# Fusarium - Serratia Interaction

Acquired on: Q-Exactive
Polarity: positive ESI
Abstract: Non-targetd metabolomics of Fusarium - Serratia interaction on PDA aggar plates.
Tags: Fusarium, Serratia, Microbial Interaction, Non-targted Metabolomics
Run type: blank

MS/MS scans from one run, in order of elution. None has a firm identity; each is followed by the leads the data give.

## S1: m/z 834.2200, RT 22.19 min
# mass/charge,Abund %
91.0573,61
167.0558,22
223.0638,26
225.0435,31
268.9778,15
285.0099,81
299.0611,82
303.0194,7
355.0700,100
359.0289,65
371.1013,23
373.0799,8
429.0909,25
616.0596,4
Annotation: Reads as siloxane background ion. Estimated probability 0.95.

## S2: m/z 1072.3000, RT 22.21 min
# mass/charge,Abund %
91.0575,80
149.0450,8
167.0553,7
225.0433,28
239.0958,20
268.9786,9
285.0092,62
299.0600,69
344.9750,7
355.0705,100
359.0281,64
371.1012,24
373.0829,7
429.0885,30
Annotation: Reads as siloxane background ion. Estimated probability 0.95.

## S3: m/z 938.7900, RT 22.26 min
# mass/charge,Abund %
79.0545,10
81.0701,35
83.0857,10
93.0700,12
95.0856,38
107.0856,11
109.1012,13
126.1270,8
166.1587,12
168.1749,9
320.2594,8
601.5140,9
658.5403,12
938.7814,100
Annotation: By mass alone: 168.1749 C11H22N+, 166.1587 C11H20N+, 109.1012 C8H13+, 107.0856 C8H11+, 95.0856 C7H11+, 93.0700 C7H9+, 83.0857 C6H11+, 81.0701 C6H9+, 79.0545 C6H7+.

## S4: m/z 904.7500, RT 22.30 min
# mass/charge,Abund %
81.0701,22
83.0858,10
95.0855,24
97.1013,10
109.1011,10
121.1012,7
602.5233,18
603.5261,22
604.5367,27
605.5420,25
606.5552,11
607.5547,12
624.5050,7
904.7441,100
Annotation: By mass alone: 121.1012 C9H13+, 109.1011 C8H13+, 97.1013 C7H13+, 95.0855 C7H11+, 83.0858 C6H11+, 81.0701 C6H9+.

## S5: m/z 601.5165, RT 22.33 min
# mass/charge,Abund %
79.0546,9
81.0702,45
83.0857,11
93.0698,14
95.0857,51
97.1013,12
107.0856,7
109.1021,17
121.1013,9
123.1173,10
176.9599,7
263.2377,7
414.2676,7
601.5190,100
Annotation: Likely formula C39H70O5 ([M+H-H2O]+, ion C39H69O4+). Class: Glycerolipids. Estimated probability 0.89.
Peak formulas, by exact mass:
79.0546 = C6H7+
81.0702 = C6H9+
83.0857 = C6H11+
93.0698 = C7H9+
95.0857 = C7H11+
97.1013 = C7H13+
107.0856 = C8H11+
109.1021 = C8H13+
121.1013 = C9H13+
123.1173 = C9H15+
263.2377 = C18H31O+
601.5190 = C39H69O4+ (precursor)

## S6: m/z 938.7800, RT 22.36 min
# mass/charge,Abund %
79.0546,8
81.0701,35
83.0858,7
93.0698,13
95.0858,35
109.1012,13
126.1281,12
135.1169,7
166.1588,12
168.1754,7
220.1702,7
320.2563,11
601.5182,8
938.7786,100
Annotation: Tentative composition C59H104NO7+. Estimated probability 0.56.
Peak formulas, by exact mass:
79.0546 = C6H7+
81.0701 = C6H9+
83.0858 = C6H11+
93.0698 = C7H9+
95.0858 = C7H11+
109.1012 = C8H13+
126.1281 = C8H16N+
135.1169 = C10H15+
166.1588 = C11H20N+
168.1754 = C11H22N+
220.1702 = C14H22NO+
601.5182 = C39H69O4+
938.7786 = C59H104NO7+ (precursor)

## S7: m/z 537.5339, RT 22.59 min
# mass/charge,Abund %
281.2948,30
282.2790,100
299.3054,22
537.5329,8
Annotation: Tentatively N-[2-(hexadecanoylamino)ethyl]hexadecanamide, CCCCCCCCCCCCCCCC(=O)NCCNC(=O)CCCCCCCCCCCCCCC or a related isomer (C34H68N2O2, [M+H]+). Class: Fatty Acyls. Estimated probability 0.51.
Peak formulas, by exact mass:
281.2948 = C18H37N2+
282.2790 = C18H36NO+
299.3054 = C18H39N2O+
537.5329 = C34H69N2O2+ (precursor)
Chance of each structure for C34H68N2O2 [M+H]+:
N-[2-(hexadecanoylamino)ethyl]hexadecanamide, CCCCCCCCCCCCCCCC(=O)NCCNC(=O)CCCCCCCCCCCCCCC: 42%
2-hexyl-N-[2-(2-hexyldecanoylamino)ethyl]decanamide, CCCCCCCCC(CCCCCC)C(=O)NCCNC(=O)C(CCCCCC)CCCCCCCC: 4%
not listed: 54%

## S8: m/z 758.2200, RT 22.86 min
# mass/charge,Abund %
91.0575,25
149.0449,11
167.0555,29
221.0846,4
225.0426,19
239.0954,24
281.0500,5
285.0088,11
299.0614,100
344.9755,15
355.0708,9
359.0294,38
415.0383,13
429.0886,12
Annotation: Reads as siloxane background ion. Estimated probability 0.95.
